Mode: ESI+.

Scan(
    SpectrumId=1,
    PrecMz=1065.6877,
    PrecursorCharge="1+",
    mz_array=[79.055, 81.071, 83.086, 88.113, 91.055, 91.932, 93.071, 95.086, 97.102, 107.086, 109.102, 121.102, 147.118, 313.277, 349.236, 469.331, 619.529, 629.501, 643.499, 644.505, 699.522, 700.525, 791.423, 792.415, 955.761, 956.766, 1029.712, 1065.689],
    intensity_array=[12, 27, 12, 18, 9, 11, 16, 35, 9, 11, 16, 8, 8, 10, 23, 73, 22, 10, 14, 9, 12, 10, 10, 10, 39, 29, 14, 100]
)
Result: Mass differences fit HCl to 1029.712. Small ions: 147.118 C11H15+, 121.102 C9H13+, 109.102 C8H13+, 107.086 C8H11+, 97.102 C7H13+, 95.086 C7H11+, 93.071 C7H9+, 91.055 C7H7+, 88.113 C5H14N+, 83.086 C6H11+, 81.071 C6H9+, 79.055 C6H7+. Retention time: 14.4 min.

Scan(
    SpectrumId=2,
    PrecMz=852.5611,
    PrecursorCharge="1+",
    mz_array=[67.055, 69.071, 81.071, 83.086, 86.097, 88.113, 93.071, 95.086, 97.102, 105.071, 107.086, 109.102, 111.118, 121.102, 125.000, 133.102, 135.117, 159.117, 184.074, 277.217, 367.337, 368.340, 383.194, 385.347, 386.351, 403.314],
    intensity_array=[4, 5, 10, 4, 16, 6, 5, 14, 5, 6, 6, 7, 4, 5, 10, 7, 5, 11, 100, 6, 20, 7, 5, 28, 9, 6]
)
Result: Small ions: 133.102 C10H13+, 109.102 C8H13+, 107.086 C8H11+, 105.071 C8H9+, 95.086 C7H11+, 93.071 C7H9+, 88.113 C5H14N+, 86.097 C5H12N+, 81.071 C6H9+, 69.071 C5H9+. Retention time: 14.4 min.

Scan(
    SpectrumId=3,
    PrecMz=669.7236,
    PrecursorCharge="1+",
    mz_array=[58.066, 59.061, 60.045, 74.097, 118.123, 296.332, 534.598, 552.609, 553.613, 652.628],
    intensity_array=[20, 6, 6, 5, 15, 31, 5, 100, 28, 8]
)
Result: Small ions: 118.123 C6H16NO+, 74.097 C4H12N+, 60.045 C2H6NO+, 59.061 C2H7N2+, 58.066 C3H8N+. Retention time: 14.4 min.

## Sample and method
Sample origin: Homo sapiens
MS platform: Q-Exactive
Preparation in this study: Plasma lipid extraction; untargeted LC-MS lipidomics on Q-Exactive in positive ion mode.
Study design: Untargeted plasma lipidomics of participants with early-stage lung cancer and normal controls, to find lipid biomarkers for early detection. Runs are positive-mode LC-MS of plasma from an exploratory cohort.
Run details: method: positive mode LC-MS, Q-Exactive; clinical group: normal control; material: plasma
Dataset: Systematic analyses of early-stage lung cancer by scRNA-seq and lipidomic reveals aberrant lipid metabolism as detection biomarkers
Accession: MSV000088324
